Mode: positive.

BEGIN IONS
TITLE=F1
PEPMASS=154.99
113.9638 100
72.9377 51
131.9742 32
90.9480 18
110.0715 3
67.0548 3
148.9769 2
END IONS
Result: Reads as inorganic or metal-containing ion. Confidence 0.80. Retention 221 s.

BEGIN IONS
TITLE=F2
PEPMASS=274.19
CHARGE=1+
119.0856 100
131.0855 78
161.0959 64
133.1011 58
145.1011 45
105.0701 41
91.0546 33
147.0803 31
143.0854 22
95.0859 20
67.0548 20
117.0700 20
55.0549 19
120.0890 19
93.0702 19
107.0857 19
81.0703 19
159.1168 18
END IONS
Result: Low-mass fragments fit 143.0854 C11H11+, 131.0855 C10H11+, 119.0856 C9H11+, 117.0700 C9H9+, 107.0857 C8H11+, 105.0701 C8H9+, 95.0859 C7H11+, 93.0702 C7H9+, 91.0546 C7H7+, 81.0703 C6H9+, 67.0548 C5H7+, 55.0549 C4H7+. Retention 221 s.

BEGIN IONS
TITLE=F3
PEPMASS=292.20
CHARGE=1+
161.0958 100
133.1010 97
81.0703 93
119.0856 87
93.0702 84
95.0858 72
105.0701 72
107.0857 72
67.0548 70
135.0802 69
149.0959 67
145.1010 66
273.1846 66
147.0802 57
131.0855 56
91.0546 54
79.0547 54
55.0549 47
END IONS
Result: Best ion formula, uncertain: C18H27O3+. What was isolated is the M+1 isotope of that ion. Confidence 0.84. Retention 222 s.

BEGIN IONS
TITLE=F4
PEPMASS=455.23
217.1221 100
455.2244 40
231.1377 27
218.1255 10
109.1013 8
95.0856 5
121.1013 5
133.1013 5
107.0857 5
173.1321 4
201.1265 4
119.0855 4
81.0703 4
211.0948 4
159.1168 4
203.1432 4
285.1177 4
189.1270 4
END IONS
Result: Low-mass fragments fit 109.1013 C8H13+, 95.0856 C7H11+. Retention 223 s.

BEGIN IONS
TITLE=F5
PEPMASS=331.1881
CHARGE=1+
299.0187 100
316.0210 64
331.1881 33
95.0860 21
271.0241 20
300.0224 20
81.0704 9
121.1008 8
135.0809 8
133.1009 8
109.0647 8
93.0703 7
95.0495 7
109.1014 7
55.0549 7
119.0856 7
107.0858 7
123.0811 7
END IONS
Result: Low-mass fragments fit 135.0809 C9H11O+, 123.0811 C8H11O+, 119.0856 C9H11+, 109.1014 C8H13+, 107.0858 C8H11+, 95.0860 C7H11+, 95.0495 C6H7O+, 93.0703 C7H9+, 81.0704 C6H9+, 55.0549 C4H7+. Retention 224 s.

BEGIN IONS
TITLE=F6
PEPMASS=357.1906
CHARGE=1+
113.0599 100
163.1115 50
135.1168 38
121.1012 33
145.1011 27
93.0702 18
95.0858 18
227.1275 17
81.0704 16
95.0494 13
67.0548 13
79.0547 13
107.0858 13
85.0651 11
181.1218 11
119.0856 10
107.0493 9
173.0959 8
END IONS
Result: Low-mass fragments fit 119.0856 C9H11+, 107.0858 C8H11+, 95.0858 C7H11+, 95.0494 C6H7O+, 93.0702 C7H9+, 85.0651 C5H9O+, 81.0704 C6H9+, 79.0547 C6H7+, 67.0548 C5H7+. Retention 224 s.

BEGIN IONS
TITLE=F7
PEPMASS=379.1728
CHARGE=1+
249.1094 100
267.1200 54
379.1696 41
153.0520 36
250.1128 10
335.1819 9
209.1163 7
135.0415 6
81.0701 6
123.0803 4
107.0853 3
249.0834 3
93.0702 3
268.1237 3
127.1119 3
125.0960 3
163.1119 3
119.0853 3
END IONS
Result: Low-mass fragments fit 81.0701 C6H9+. Retention 224 s.

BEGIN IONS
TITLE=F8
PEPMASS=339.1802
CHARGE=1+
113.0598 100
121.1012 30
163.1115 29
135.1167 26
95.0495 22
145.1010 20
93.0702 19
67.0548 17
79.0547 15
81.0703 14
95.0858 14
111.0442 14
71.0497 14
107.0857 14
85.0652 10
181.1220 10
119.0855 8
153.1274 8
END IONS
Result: Low-mass fragments fit 119.0855 C9H11+, 107.0857 C8H11+, 95.0858 C7H11+, 95.0495 C6H7O+, 93.0702 C7H9+, 85.0652 C5H9O+, 81.0703 C6H9+, 79.0547 C6H7+, 71.0497 C4H7O+, 67.0548 C5H7+. Retention 225 s.

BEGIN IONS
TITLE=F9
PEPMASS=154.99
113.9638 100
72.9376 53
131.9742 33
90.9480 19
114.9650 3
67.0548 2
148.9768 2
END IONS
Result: Reads as inorganic or metal-containing ion. Confidence 0.80. Retention 225 s.

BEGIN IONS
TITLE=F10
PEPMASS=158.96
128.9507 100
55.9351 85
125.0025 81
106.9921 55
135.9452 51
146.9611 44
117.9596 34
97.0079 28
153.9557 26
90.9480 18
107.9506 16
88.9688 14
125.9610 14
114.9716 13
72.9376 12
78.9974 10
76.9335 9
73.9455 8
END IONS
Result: Reads as inorganic or metal-containing ion. Confidence 0.80. Retention 225 s.

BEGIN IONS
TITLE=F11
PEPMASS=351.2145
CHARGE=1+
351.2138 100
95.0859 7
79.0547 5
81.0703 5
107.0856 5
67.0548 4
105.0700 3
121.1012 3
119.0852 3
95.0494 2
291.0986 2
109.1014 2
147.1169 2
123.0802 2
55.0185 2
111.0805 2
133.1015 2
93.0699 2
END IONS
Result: Low-mass fragments fit 119.0852 C9H11+, 109.1014 C8H13+, 107.0856 C8H11+, 105.0700 C8H9+, 95.0859 C7H11+, 95.0494 C6H7O+, 93.0699 C7H9+, 81.0703 C6H9+, 79.0547 C6H7+, 67.0548 C5H7+, 55.0185 C3H3O+. Retention 225 s.

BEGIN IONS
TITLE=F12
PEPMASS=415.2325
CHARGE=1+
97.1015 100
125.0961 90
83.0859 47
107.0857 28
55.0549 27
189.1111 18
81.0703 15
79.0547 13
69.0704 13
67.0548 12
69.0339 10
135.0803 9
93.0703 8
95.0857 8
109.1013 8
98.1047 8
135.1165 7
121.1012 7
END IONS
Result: Low-mass fragments fit 109.1013 C8H13+, 107.0857 C8H11+, 97.1015 C7H13+, 95.0857 C7H11+, 93.0703 C7H9+, 83.0859 C6H11+, 81.0703 C6H9+, 79.0547 C6H7+, 69.0704 C5H9+, 69.0339 C4H5O+, 67.0548 C5H7+, 55.0549 C4H7+. Retention 226 s.

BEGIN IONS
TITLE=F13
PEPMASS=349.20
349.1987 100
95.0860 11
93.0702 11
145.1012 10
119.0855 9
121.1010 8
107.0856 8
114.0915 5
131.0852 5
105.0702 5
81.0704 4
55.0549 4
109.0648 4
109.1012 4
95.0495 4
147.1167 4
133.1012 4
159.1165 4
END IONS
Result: Low-mass fragments fit 131.0852 C10H11+, 119.0855 C9H11+, 109.1012 C8H13+, 107.0856 C8H11+, 105.0702 C8H9+, 95.0860 C7H11+, 95.0495 C6H7O+, 93.0702 C7H9+, 81.0704 C6H9+, 55.0549 C4H7+. Retention 227 s.

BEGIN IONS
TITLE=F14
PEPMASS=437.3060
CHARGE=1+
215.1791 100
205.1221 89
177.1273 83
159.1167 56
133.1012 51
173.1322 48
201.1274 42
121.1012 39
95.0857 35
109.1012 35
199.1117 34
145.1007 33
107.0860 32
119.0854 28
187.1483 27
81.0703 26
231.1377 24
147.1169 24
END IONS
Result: Low-mass fragments fit 173.1322 C13H17+, 119.0854 C9H11+, 109.1012 C8H13+, 107.0860 C8H11+, 95.0857 C7H11+, 81.0703 C6H9+. Retention 228 s.

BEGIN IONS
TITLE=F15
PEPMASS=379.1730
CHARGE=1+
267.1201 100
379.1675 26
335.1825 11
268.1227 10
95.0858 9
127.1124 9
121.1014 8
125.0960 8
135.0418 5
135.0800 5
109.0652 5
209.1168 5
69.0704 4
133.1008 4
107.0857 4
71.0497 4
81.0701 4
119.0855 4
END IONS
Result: Low-mass fragments fit 127.1124 C8H15O+, 95.0858 C7H11+. Retention 228 s.

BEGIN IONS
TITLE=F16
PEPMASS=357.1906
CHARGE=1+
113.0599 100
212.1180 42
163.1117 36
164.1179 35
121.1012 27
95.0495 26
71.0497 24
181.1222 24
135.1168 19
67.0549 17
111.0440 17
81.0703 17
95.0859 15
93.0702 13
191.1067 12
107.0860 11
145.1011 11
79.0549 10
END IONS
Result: Low-mass fragments fit 164.1179 C9H14N3+, 107.0860 C8H11+, 95.0859 C7H11+, 95.0495 C6H7O+, 93.0702 C7H9+, 81.0703 C6H9+, 79.0549 C6H7+, 71.0497 C4H7O+, 67.0549 C5H7+. Retention 228 s.

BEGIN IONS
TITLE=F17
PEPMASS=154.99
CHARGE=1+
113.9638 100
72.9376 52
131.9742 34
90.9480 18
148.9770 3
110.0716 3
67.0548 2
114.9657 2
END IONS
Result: Reads as inorganic or metal-containing ion. Confidence 0.80. Retention 228 s.

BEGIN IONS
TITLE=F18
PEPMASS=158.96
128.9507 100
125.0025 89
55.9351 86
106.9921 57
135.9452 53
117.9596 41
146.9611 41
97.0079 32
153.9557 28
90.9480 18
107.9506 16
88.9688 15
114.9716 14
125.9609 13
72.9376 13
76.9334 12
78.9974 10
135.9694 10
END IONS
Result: Reads as inorganic or metal-containing ion. Confidence 0.80. Retention 228 s.

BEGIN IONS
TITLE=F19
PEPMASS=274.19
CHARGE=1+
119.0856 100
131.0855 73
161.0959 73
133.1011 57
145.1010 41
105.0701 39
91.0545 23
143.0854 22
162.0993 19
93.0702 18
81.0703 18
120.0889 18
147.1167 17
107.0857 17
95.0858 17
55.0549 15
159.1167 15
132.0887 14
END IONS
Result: Low-mass fragments fit 143.0854 C11H11+, 131.0855 C10H11+, 119.0856 C9H11+, 107.0857 C8H11+, 105.0701 C8H9+, 95.0858 C7H11+, 93.0702 C7H9+, 91.0545 C7H7+, 81.0703 C6H9+, 55.0549 C4H7+. Retention 229 s.

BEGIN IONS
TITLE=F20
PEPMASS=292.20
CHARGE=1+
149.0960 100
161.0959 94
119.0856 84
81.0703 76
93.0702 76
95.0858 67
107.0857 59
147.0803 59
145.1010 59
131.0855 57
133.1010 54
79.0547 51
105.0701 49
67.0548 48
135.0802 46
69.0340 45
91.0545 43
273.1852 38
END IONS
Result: Best ion formula, uncertain: C18H27O3+. What was isolated is the M+1 isotope of that ion. Confidence 0.74. Retention 229 s.

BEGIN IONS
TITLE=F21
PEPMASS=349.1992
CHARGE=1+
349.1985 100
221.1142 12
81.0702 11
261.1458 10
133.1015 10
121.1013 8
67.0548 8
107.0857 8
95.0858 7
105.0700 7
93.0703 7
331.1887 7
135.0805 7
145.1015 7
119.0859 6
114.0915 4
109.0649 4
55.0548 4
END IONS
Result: Low-mass fragments fit 119.0859 C9H11+, 107.0857 C8H11+, 105.0700 C8H9+, 95.0858 C7H11+, 93.0703 C7H9+, 81.0702 C6H9+, 67.0548 C5H7+, 55.0548 C4H7+. Retention 230 s.

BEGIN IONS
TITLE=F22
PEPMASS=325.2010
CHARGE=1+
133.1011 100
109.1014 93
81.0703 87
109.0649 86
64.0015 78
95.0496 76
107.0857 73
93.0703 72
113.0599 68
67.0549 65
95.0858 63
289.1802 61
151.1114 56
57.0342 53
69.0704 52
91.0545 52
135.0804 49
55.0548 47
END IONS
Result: Low-mass fragments fit 109.1014 C8H13+, 107.0857 C8H11+, 95.0858 C7H11+, 95.0496 C6H7O+, 93.0703 C7H9+, 91.0545 C7H7+, 81.0703 C6H9+, 69.0704 C5H9+, 67.0549 C5H7+, 57.0342 C3H5O+, 55.0548 C4H7+. Retention 231 s.

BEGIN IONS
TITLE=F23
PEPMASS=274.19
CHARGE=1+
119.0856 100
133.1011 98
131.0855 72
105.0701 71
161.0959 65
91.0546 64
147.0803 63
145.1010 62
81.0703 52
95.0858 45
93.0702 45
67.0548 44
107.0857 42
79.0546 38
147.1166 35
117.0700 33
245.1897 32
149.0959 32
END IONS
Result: Low-mass fragments fit 131.0855 C10H11+, 119.0856 C9H11+, 117.0700 C9H9+, 107.0857 C8H11+, 105.0701 C8H9+, 95.0858 C7H11+, 93.0702 C7H9+, 91.0546 C7H7+, 81.0703 C6H9+, 79.0546 C6H7+, 67.0548 C5H7+. Retention 232 s.

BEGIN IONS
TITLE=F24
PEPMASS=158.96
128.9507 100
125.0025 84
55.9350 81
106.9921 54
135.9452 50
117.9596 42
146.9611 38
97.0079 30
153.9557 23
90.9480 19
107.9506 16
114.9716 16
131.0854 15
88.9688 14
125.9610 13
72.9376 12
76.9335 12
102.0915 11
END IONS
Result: Reads as inorganic or metal-containing ion. Confidence 0.80. Retention 232 s.

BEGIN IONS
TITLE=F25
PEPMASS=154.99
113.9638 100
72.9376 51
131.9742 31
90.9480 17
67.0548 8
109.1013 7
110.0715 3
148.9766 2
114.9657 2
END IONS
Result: Reads as inorganic or metal-containing ion. Confidence 0.80. Retention 232 s.

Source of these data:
Organism: Euphorbiaceae
Acquired on: Q-Exactive Plus
Preparation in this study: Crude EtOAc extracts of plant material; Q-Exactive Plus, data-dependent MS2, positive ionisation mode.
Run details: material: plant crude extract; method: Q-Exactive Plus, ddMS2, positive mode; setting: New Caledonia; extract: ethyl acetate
Title: New Caledonian Euphorbiaceae part1
